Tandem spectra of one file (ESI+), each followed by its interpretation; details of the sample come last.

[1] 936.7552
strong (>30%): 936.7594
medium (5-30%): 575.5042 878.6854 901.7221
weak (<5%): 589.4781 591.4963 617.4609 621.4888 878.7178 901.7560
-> Best ion formula, uncertain: C57H103NNaO7+. Another ion of the same compound would help confirm this. Eluted at 551 s.
Annotated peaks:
589.4781 = C35H66NaO5+
617.4609 = C35H64NNaO6+•
621.4888 = C39H66NaO4+
878.6854 = C53H93NNaO7+ loss of C4H10
878.7178 = C54H97NNaO6+ loss of C3H6O
936.7594 = C57H103NNaO7+ precursor

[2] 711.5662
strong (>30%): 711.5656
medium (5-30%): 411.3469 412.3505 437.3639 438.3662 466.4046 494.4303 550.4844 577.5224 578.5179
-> Ion formula C47H76NaO3+; adduct and structure open. Another ion of the same compound would help confirm this. Eluted at 558 s.

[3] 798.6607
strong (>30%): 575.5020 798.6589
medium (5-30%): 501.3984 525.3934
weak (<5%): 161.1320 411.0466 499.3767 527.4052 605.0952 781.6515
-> Best ion formula, uncertain: C50H88NO6+. Eluted at 567 s.
Annotated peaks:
161.1320 = C12H17+
499.3767 = C32H51O4+
525.3934 = C34H53O4+
575.5020 = C37H67O4+
798.6589 = C50H88NO6+ precursor

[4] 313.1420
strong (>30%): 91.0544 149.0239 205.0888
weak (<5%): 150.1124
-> [M+H]+ of C19H20O4; probably Benzyl butyl phthalate, CCCCOC(=O)c1ccccc1C(=O)OCc1ccccc1 or a near isomer. Likely class: Benzene and substituted derivatives. Eluted at 552 s.
Annotated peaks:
91.0544 = C7H7+
149.0239 = C8H5O3+ loss of C11H16O
Possible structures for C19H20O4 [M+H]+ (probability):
Benzyl butyl phthalate, CCCCOC(=O)c1ccccc1C(=O)OCc1ccccc1 45%
none of these 55%

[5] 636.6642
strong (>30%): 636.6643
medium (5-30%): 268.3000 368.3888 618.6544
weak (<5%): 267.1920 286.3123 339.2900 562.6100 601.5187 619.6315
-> Tentatively N-[(2S,3R)-3-hydroxyoctadecan-2-yl]tetracosanamide, CCCCCCCCCCCCCCCCCCCCCCCC(=O)NC(C)C(O)CCCCCCCCCCCCCCC or a related isomer (C42H85NO2, [M+H]+). Eluted at 565 s.
Annotated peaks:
268.3000 = C18H38N+
286.3123 = C18H40NO+
368.3888 = C24H50NO+
618.6544 = C42H84NO+ loss of H2O
636.6643 = C42H86NO2+ precursor
Possible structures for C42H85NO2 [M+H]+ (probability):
N-[(2S,3R)-3-hydroxyoctadecan-2-yl]tetracosanamide, CCCCCCCCCCCCCCCCCCCCCCCC(=O)NC(C)C(O)CCCCCCCCCCCCCCC 53%
N-(1-hydroxyoctadecan-2-yl)tetracosanamide, CCCCCCCCCCCCCCCCCCCCCCCC(=O)NC(CO)CCCCCCCCCCCCCCCC 5%
none of these 42%

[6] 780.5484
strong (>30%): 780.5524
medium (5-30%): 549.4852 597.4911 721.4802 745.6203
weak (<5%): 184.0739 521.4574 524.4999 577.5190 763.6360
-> Likely the lipid PC 36:5 (C44H78NO8P, [M+H]+). This scan alone may not settle the call. Eluted at 553 s.
Annotated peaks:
184.0739 = C5H15NO4P+
521.4574 = C33H61O4+
549.4852 = C35H65O4+
577.5190 = C37H69O4+
721.4802 = C41H70O8P+ loss of C3H9N
780.5524 = C44H79NO8P+ precursor

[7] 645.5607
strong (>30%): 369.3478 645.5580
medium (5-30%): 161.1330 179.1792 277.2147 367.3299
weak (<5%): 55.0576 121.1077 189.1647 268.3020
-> Ion formula C45H73O2+; adduct and structure open. This scan alone may not settle the call. Eluted at 550 s.

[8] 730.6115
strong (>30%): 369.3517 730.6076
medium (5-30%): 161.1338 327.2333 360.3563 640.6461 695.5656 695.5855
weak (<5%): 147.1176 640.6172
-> Likely the lipid CE 22:6;O (C49H76O3, [M+NH4]+). Eluted at 555 s.
Annotated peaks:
147.1176 = C11H15+
327.2333 = C22H31O2+
369.3517 = C27H45+
730.6076 = C49H80NO3+ precursor

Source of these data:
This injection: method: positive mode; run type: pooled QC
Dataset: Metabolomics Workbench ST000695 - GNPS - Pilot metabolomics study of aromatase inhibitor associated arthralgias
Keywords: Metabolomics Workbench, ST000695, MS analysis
